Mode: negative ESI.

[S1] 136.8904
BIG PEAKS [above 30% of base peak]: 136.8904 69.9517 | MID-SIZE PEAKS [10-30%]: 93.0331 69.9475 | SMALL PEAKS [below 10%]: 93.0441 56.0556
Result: Likely inorganic or metal-containing ion. This scan alone may not settle the call. Eluted at 15.4 min. Collision energy 21.5.

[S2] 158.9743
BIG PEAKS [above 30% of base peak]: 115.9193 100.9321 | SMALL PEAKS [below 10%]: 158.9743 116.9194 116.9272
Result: Likely inorganic or metal-containing ion. Eluted at 15.4 min. Collision energy 21.5.

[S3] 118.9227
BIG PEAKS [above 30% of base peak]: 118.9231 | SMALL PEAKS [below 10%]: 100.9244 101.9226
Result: Likely inorganic or metal-containing ion. This scan alone may not settle the call. The spectrum may be mixed. Eluted at 15.4 min. Collision energy 21.5.

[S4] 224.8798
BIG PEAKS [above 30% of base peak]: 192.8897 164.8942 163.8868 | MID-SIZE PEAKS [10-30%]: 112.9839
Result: Likely inorganic or metal-containing ion. Eluted at 15.4 min. Collision energy 21.5.

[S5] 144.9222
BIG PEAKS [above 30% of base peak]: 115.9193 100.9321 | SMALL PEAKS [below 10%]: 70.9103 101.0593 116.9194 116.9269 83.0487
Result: Likely inorganic or metal-containing ion. Eluted at 15.4 min. Collision energy 21.5.

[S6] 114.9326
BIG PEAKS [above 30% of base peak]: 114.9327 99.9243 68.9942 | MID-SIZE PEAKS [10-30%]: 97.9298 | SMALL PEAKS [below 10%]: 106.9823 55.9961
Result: Likely inorganic or metal-containing ion. This scan alone may not settle the call. Eluted at 15.4 min. Collision energy 21.5.

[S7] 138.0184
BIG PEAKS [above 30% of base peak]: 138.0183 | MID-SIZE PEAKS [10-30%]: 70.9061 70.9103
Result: Likely inorganic or metal-containing ion. This scan alone may not settle the call. Eluted at 15.4 min. Collision energy 21.5.

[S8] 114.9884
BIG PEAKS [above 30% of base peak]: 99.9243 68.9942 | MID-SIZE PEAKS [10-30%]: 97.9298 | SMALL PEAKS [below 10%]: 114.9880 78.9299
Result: Likely inorganic or metal-containing ion. This scan alone may not settle the call. The spectrum may be mixed. Eluted at 15.4 min. Collision energy 21.5.

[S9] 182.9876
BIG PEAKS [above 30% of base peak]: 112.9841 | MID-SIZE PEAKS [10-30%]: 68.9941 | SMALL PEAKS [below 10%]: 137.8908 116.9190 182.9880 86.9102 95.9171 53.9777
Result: Likely inorganic or metal-containing ion. Eluted at 15.5 min. Collision energy 21.5.

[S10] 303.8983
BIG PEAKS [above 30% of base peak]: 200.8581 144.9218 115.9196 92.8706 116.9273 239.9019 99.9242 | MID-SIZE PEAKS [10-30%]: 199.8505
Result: Likely inorganic or metal-containing ion. Eluted at 15.5 min. Collision energy 21.5.

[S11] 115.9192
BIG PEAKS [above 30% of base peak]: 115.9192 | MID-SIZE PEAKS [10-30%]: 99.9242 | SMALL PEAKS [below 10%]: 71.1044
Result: Likely inorganic or metal-containing ion. This scan alone may not settle the call. Eluted at 15.5 min. Collision energy 21.5.

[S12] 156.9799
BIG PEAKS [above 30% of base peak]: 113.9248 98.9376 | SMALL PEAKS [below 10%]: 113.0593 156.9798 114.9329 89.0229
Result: Likely inorganic or metal-containing ion. Eluted at 15.5 min. Collision energy 21.5.

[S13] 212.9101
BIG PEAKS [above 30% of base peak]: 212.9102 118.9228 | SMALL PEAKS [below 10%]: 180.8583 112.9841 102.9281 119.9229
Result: Likely inorganic or metal-containing ion. Eluted at 15.5 min. Collision energy 21.5.

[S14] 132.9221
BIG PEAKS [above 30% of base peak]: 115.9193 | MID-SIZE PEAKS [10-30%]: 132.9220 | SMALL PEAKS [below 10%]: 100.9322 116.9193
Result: Likely inorganic or metal-containing ion. This scan alone may not settle the call. Eluted at 15.5 min. Collision energy 21.5.

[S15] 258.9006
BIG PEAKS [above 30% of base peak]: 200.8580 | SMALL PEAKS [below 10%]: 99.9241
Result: Likely inorganic or metal-containing ion. This scan alone may not settle the call. Eluted at 15.5 min. Collision energy 21.5.

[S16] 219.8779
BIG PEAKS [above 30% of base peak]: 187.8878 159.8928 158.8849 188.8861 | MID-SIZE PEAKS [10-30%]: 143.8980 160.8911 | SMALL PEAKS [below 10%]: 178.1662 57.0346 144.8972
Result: Likely inorganic or metal-containing ion. Eluted at 15.5 min. Collision energy 21.5.

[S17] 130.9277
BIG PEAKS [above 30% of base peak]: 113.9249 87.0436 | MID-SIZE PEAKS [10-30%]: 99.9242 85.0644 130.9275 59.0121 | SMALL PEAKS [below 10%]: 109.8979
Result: Likely inorganic or metal-containing ion. The spectrum may be mixed. Eluted at 15.5 min. Collision energy 21.5.

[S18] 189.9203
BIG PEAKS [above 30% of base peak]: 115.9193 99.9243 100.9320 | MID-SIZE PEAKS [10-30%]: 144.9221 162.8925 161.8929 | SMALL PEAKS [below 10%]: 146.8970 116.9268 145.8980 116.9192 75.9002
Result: Likely inorganic or metal-containing ion. Eluted at 15.5 min. Collision energy 21.5.

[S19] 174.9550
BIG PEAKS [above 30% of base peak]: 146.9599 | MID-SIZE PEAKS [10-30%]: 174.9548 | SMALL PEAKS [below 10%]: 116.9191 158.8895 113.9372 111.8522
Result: Likely inorganic or metal-containing ion. This scan alone may not settle the call. Eluted at 15.6 min. Collision energy 21.5.

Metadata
Source: Solanum lycopersicum
Instrument: Thermo Q Exactive Plus Orbitrap
Method: C30 reversed phase, negative mode
Material: roots
Extract: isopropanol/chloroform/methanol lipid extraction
Treatment: control (no waterlogging)
Strain: Moneymaker
This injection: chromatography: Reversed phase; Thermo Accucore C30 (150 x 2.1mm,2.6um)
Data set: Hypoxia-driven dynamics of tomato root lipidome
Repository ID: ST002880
